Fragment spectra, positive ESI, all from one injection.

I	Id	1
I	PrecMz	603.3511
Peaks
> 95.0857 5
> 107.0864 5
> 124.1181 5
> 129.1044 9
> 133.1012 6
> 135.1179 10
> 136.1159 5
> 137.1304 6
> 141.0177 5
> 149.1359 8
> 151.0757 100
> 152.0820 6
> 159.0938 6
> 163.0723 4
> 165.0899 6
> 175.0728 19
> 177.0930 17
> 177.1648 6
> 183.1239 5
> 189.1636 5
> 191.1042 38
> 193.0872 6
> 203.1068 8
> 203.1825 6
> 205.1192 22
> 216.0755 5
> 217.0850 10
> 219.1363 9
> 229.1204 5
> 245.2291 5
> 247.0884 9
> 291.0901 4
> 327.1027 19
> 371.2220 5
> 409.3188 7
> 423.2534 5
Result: Best ion formula, uncertain: C34H51O9+. Retention time: 6.0 min.
Peaks: 95.0857 C7H11+; 107.0864 C8H11+; 133.1012 C10H13+; 135.1179 C10H15+; 141.0177 C6H5O4+; 151.0757 C9H11O2+; 165.0899 C10H13O2+; 177.0930 C11H13O2+; 177.1648 C13H21+; 189.1636 C14H21+; 191.1042 C12H15O2+; 193.0872 C11H13O3+; 203.1068 C13H15O2+; 217.0850 C13H13O3+; 219.1363 C14H19O2+; 229.1204 C15H17O2+; 245.2291 C18H29+; 327.1027 C22H15O3+; 371.2220 C23H31O4+; 423.2534 C27H35O4+

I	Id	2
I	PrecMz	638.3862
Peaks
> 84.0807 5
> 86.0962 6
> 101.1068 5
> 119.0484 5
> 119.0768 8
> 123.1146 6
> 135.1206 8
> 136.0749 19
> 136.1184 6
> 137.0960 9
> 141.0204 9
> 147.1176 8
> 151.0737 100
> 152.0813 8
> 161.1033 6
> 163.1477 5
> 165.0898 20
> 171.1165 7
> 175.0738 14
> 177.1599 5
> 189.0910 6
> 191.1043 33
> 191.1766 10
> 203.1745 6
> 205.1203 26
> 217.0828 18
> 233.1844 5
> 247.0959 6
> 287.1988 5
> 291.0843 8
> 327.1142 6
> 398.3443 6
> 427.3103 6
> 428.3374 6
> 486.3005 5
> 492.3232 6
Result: Best ion formula, uncertain: C34H56NO10+. Another ion of the same compound would help confirm this. Retention time: 6.0 min.
Peaks: 119.0484 C8H7O+; 137.0960 C9H13O+; 147.1176 C11H15+; 151.0737 C9H11O2+; 163.1477 C12H19+; 165.0898 C10H13O2+; 171.1165 C13H15+; 175.0738 C11H11O2+; 189.0910 C12H13O2+; 191.1043 C12H15O2+; 205.1203 C13H17O2+; 247.0959 C14H15O4+; 287.1988 C19H27O2+; 291.0843 C15H15O6+; 327.1142 C26H15+; 398.3443 C27H44NO+; 428.3374 C24H46NO5+; 486.3005 C25H44NO8+

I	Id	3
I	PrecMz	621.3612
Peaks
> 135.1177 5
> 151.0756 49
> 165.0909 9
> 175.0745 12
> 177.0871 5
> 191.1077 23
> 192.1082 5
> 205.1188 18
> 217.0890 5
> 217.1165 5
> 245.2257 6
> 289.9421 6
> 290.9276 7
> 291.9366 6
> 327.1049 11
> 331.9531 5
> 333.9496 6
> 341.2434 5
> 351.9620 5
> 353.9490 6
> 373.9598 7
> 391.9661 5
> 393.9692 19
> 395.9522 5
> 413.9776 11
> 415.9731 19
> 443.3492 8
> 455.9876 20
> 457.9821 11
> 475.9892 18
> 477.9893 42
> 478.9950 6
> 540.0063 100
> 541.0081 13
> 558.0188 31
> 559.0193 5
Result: Ion C34H53O10+, likely [M+H]+ of C34H52O10; structure open. Much of the strong signal is not assigned to this ion. Retention time: 6.0 min.

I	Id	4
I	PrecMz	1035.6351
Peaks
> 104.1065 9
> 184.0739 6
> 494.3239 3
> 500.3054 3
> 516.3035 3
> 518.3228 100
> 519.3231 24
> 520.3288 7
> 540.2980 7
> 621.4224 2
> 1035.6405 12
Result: Best ion formula, uncertain: C52H97N2O14P2+. Likely class: Glycerophospholipids. Retention time: 6.2 min.
Peaks: 104.1065 C5H14NO+; 1035.6405 precursor

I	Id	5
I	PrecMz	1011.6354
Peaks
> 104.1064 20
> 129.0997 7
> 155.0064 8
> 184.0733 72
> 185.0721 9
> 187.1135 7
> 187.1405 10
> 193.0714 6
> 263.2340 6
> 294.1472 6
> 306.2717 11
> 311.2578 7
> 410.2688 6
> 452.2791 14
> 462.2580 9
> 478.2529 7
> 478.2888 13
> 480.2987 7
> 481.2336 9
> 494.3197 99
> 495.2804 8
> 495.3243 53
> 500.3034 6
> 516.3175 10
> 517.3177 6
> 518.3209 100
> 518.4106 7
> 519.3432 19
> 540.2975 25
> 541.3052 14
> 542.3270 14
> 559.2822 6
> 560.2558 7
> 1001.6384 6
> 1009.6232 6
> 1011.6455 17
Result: Tentatively the lipid LPC 17:2 (C25H48NO7P, [2M+H]+). Another ion of the same compound would help confirm this. Retention time: 6.2 min.
Peaks: 104.1064 C5H14NO+; 184.0733 C5H15NO4P+; 1011.6455 precursor

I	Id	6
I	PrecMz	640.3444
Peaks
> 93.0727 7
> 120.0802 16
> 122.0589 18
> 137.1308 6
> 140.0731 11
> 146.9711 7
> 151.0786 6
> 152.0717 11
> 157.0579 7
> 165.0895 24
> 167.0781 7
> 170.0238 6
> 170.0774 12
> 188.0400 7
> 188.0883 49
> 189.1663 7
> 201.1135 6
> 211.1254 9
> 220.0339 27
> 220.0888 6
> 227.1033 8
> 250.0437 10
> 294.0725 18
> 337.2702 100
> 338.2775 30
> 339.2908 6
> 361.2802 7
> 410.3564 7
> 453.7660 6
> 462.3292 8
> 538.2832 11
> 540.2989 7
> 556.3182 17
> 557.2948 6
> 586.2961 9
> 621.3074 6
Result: Best ion formula, uncertain: C29H55NO12P+. Retention time: 6.2 min.
Possible structures for C29H54NO12P [M+H]+ (probability): Hexosyl LPE 18:2, CCCCCC=CCC=CCCCCCCCC(=O)OC(CO)COP(=O)(O)OCCNC1OC(CO)C(O)C(O)C1O (0.24); CCCCCC=CCC=CCCCCCCCC(=O)OC(CO)COP(=O)(O)OCCNCC1(O)OCC(O)C(O)C1O (0.17); CCCCCC=CCC=CCCCCCCCC(=O)OCC(O)COP(=O)(O)OCCNCC1(O)OCC(O)C(O)C1O (0.10); other (0.49)
Peaks: 120.0802 C8H10N+; 122.0589 C7H8NO+; 137.1308 C10H17+; 152.0717 C8H10NO2+; 165.0895 C10H13O2+; 188.0400 C3H10NO8+; 201.1135 C10H17O4+; 227.1033 C8H20O5P+; 337.2702 C21H37O3+; 339.2908 C21H39O3+; 462.3292 C24H49NO5P+; 556.3182 C25H51NO10P+ (C4H4O2 lost); 586.2961 C25H49NO12P+ (C4H6 lost)

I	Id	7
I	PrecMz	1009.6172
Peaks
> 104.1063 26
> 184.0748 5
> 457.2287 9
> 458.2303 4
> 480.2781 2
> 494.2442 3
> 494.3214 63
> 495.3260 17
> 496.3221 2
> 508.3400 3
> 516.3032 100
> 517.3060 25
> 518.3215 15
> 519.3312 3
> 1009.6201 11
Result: Best ion formula, uncertain: C48H96N2NaO14P2+. Retention time: 6.2 min.
Peaks: 104.1063 C5H14NO+; 1009.6201 precursor

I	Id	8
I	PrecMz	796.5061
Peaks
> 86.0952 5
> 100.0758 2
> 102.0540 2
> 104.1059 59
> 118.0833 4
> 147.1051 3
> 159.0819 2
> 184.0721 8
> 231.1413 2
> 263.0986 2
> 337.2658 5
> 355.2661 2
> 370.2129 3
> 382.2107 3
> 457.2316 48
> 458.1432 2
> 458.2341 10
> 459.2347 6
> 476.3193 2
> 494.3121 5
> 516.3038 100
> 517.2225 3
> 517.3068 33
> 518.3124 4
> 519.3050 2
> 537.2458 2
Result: Low-mass fragments fit 104.1059 C5H14NO+, 86.0952 C5H12N+. Often a marker: 104.1059 (choline); isomers are possible. Retention time: 6.3 min.

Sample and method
Species: Mus musculus
MS platform: maXis
This injection: method: C18 reverse phase, ESI positive, maXis Impact HD; extract: methanol-water (7:3); health: healthy; material: jejunum; treatment: gavage of Glycocholic acid; background: antibiotic treated (ampicillin, vancomycin, neomycin, metronidazole)
Study: Antibiotic Mice All Tissue
